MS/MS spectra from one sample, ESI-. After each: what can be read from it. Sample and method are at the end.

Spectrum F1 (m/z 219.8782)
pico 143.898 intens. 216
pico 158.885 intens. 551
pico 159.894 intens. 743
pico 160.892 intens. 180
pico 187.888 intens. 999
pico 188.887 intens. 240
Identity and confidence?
Likely inorganic or metal-containing ion. RT = 22.2 min Collision energy 21.5.

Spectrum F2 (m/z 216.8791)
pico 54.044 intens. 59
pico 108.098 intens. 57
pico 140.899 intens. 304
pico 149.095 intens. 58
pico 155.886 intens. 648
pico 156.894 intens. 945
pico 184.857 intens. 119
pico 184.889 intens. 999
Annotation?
Likely inorganic or metal-containing ion. RT = 22.2 min Collision energy 21.5.

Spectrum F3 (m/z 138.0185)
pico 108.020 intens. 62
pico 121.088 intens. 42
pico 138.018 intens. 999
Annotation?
Likely inorganic or metal-containing ion. This scan alone may not settle the call. RT = 22.2 min Collision energy 21.5.

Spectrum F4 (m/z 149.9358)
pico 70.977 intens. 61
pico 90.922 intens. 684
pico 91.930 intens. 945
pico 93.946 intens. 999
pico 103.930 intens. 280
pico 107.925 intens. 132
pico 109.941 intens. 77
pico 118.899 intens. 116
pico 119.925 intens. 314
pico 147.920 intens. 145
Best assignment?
Likely inorganic or metal-containing ion. RT = 22.2 min Collision energy 21.5.

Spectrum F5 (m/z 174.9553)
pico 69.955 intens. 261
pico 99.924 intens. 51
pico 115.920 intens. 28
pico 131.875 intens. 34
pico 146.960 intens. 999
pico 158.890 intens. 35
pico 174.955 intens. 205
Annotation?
Likely inorganic or metal-containing ion. RT = 22.2 min Collision energy 21.5.

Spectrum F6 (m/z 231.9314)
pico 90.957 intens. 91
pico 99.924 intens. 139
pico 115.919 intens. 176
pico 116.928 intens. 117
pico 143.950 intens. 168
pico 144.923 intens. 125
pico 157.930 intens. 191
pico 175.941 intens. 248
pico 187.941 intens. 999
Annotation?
Likely inorganic or metal-containing ion. RT = 22.2 min Collision energy 21.5.

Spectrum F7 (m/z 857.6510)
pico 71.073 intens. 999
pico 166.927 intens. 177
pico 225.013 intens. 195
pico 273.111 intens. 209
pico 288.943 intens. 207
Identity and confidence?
Tentative composition C52H89O9-. This scan alone may not settle the call. Some main peaks are unassigned, so the spectrum may be mixed. RT = 22.2 min Collision energy 21.5.

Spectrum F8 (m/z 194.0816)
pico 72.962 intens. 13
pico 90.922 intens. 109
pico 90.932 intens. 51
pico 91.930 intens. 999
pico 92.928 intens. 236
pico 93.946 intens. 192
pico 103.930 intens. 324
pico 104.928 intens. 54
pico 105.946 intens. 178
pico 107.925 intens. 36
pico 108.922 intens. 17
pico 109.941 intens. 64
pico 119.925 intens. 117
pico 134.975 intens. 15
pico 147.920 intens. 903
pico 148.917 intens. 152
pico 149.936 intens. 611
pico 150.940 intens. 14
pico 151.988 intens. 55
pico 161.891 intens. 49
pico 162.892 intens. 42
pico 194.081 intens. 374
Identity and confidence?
Likely inorganic or metal-containing ion. The spectrum may be mixed. RT = 22.3 min Collision energy 21.5.

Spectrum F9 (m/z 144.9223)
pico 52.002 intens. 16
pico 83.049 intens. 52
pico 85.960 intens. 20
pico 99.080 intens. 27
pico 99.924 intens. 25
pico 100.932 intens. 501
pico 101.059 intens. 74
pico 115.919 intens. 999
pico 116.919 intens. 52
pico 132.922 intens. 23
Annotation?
Likely inorganic or metal-containing ion. RT = 22.3 min Collision energy 21.5.

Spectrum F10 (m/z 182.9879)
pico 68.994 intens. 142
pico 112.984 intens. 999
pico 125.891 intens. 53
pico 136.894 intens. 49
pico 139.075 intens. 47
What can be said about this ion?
Likely inorganic or metal-containing ion. RT = 22.3 min Collision energy 21.5.

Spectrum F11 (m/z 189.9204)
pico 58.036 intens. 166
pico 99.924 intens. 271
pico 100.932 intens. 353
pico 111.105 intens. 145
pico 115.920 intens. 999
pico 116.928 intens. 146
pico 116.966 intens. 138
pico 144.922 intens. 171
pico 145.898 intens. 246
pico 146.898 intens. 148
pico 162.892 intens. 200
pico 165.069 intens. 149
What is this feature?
Likely inorganic or metal-containing ion. RT = 22.3 min Collision energy 21.5.

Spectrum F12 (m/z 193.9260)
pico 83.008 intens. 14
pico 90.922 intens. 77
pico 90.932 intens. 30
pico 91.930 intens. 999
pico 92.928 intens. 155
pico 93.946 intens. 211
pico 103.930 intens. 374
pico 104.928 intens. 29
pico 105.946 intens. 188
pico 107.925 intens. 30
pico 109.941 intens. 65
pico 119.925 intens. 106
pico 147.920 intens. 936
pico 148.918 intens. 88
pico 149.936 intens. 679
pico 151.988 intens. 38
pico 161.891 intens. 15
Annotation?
Likely inorganic or metal-containing ion. RT = 22.3 min Collision energy 21.5.

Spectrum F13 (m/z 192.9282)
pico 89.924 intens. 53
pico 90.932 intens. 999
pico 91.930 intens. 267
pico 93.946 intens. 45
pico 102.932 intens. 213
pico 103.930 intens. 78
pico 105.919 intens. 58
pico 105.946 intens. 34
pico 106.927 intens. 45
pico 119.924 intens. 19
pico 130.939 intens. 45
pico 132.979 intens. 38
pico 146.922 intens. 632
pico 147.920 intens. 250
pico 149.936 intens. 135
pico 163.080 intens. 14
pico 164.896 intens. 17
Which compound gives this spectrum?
Likely inorganic or metal-containing ion. RT = 22.3 min Collision energy 21.5.

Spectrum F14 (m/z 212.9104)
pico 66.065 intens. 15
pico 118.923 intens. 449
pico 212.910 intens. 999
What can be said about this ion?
Likely inorganic or metal-containing ion. This scan alone may not settle the call. RT = 22.3 min Collision energy 21.5.

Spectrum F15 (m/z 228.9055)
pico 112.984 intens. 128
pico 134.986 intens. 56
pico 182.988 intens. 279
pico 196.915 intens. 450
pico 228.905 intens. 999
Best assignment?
Likely inorganic or metal-containing ion. RT = 22.4 min Collision energy 21.5.

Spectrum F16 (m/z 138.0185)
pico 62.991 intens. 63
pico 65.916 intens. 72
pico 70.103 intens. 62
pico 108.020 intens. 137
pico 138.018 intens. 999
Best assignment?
Likely inorganic or metal-containing ion. This scan alone may not settle the call. RT = 22.4 min Collision energy 21.5.

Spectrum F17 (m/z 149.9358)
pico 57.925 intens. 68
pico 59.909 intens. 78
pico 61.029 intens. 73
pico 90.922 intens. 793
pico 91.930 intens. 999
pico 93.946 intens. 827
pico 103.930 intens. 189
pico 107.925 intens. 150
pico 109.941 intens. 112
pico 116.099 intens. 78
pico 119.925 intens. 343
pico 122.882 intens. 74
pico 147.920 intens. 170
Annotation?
Likely inorganic or metal-containing ion. RT = 22.4 min Collision energy 21.5.

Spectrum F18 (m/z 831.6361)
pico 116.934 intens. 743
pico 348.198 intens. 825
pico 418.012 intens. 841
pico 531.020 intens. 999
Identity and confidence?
Tentative composition C50H87O9-. This scan alone may not settle the call. Some main peaks are unassigned, so the spectrum may be mixed. RT = 22.4 min Collision energy 21.5.

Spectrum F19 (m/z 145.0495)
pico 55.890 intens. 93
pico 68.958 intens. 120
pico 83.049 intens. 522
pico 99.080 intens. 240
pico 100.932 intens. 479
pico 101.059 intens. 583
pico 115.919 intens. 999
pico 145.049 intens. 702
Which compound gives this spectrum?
Likely inorganic or metal-containing ion. This scan alone may not settle the call. The spectrum may be mixed. RT = 22.4 min Collision energy 21.5.

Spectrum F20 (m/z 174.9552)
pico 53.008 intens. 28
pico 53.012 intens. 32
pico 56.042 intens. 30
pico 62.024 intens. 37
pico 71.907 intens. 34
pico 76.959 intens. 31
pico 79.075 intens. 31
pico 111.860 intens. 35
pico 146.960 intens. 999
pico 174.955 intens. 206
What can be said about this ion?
Likely inorganic or metal-containing ion. This scan alone may not settle the call. RT = 22.4 min Collision energy 21.5.

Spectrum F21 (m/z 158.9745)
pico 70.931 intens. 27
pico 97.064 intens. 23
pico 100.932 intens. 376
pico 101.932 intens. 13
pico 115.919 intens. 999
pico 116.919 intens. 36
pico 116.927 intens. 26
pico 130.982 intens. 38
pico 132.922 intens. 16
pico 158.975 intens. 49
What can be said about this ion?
Likely inorganic or metal-containing ion. RT = 22.4 min Collision energy 21.5.

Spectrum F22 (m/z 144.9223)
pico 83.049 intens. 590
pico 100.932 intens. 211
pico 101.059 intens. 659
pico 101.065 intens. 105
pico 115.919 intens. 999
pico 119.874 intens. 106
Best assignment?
Likely inorganic or metal-containing ion. RT = 22.4 min Collision energy 21.5.

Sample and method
Species: Solanum lycopersicum
Mass spectrometer: Thermo Q Exactive Plus Orbitrap
Preparation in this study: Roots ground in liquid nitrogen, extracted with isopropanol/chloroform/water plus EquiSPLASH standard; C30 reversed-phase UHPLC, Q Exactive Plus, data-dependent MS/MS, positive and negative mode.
Sample metadata: material: roots; strain: Moneymaker; method: C30 reversed phase, negative mode; treatment: hypoxia (48 h waterlogging); extract: isopropanol/chloroform/methanol lipid extraction
Project: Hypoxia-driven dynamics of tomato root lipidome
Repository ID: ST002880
